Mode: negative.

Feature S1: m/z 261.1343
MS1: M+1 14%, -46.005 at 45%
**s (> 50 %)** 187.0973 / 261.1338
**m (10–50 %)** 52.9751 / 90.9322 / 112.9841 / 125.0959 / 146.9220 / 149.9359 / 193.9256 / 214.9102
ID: Composition C12H21O6-; not identified further. RT 25.2 min. Collision energy 21.5.

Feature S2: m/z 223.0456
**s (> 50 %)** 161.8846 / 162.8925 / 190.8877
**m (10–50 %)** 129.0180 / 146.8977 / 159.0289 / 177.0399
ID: Reads as inorganic or metal-containing ion. (p = 0.80) The spectrum may be mixed. RT 25.2 min. Collision energy 21.5.

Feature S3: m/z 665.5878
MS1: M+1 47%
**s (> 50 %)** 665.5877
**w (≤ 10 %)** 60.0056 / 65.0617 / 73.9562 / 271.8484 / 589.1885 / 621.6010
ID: Reads as inorganic or metal-containing ion. (p = 0.65). RT 25.3 min. Collision energy 21.5.

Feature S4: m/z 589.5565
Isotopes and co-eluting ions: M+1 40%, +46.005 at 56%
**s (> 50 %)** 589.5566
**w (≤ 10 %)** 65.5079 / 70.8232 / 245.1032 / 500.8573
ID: Ion formula probably C39H73O3-. Another ion of the same compound would help confirm this. RT 25.6 min. Collision energy 21.5.

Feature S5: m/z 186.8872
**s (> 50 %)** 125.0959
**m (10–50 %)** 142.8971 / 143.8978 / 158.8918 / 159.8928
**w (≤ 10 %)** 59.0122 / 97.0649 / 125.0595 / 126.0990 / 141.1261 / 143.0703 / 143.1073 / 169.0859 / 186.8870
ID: Reads as inorganic or metal-containing ion. (p = 0.80) The spectrum may be mixed. RT 25.8 min. Collision energy 21.5.

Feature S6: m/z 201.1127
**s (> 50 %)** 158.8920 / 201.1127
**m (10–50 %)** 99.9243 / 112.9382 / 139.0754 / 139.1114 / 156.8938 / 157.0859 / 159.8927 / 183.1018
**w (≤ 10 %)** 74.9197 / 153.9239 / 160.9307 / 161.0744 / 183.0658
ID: Ion C10H17O4-, likely [M-H]- of C10H18O4; structure open. The spectrum may be mixed. RT 26.0 min. Collision energy 21.5.

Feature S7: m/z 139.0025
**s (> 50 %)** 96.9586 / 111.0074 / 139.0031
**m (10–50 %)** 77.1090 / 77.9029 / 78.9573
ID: Ion formula probably C6H3O4-. RT 26.1 min. Collision energy 21.5.

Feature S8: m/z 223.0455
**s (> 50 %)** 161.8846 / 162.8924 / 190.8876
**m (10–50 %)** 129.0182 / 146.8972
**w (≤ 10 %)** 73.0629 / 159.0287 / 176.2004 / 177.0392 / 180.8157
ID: Reads as inorganic or metal-containing ion. (p = 0.80) The spectrum may be mixed. RT 26.1 min. Collision energy 21.5.

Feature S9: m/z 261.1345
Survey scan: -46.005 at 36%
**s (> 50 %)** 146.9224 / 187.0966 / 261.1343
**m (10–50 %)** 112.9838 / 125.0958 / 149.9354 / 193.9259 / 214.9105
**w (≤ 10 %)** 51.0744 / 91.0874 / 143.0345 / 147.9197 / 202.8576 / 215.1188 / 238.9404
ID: Composition C12H21O6-; not identified further. RT 26.2 min. Collision energy 21.5.

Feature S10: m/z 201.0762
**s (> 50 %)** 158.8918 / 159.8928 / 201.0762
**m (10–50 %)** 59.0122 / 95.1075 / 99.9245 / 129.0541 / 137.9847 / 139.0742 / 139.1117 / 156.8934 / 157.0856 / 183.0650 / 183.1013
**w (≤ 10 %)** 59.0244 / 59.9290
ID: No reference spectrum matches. No confident formula. Mass differences fit CO2 to 157.0856. The spectrum may be mixed. RT 26.2 min. Collision energy 21.5.

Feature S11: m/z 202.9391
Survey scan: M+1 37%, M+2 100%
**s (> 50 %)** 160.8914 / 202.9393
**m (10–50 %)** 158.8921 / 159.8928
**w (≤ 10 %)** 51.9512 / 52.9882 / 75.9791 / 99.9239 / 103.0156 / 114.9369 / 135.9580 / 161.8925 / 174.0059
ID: Reads as inorganic or metal-containing ion. (p = 0.80). RT 26.2 min. Collision energy 21.5.

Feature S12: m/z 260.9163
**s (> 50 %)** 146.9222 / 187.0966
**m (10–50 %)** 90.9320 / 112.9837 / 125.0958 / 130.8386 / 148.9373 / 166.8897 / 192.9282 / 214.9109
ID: Reads as inorganic or metal-containing ion. (p = 0.80). RT 26.3 min. Collision energy 21.5.

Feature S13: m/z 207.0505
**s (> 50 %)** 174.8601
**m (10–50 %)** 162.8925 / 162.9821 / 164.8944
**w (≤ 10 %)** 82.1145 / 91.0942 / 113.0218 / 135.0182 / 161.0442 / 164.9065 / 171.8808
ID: Reads as inorganic or metal-containing ion. (p = 0.80) The spectrum may be mixed. RT 26.4 min. Collision energy 21.5.

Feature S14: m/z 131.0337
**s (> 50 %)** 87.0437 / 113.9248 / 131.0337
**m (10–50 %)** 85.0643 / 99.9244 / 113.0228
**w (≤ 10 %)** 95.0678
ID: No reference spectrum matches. No confident formula. Mass differences fit CO2 to 87.0437. The spectrum may be mixed. RT 26.5 min. Collision energy 21.5.

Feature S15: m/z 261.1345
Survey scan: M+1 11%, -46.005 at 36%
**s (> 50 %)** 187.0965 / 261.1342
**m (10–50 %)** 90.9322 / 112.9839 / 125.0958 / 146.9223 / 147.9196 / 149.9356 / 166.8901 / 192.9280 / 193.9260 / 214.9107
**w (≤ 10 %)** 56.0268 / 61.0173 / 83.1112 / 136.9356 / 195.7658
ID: Composition C12H21O6-; not identified further. RT 27.4 min. Collision energy 21.5.

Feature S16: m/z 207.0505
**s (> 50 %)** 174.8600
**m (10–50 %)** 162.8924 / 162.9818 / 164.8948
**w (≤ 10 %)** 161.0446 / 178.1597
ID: Reads as inorganic or metal-containing ion. (p = 0.80) The spectrum may be mixed. RT 27.4 min. Collision energy 21.5.

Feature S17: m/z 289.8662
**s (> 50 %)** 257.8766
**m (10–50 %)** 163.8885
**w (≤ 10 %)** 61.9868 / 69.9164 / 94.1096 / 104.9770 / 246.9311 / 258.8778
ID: Reads as inorganic or metal-containing ion. A better scan would help confirm this. (p = 0.78). RT 27.6 min. Collision energy 21.5.

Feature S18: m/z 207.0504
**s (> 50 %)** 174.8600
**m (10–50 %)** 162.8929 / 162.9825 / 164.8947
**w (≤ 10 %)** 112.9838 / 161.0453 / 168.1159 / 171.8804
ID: Reads as inorganic or metal-containing ion. (p = 0.80) The spectrum may be mixed. RT 27.9 min. Collision energy 21.5.

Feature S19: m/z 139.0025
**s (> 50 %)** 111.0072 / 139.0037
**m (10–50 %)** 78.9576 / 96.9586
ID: Ion C6H3O4-, likely [M-H]- of C6H4O4; structure open. RT 28.1 min. Collision energy 21.5.

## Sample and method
Organism: Solanum lycopersicum
Acquired on: Thermo Q Exactive Plus Orbitrap
Strain: Moneymaker
Extract: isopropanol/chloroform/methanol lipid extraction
Treatment: control (no waterlogging)
Method: C30 reversed phase, negative mode
Material: roots
Sample: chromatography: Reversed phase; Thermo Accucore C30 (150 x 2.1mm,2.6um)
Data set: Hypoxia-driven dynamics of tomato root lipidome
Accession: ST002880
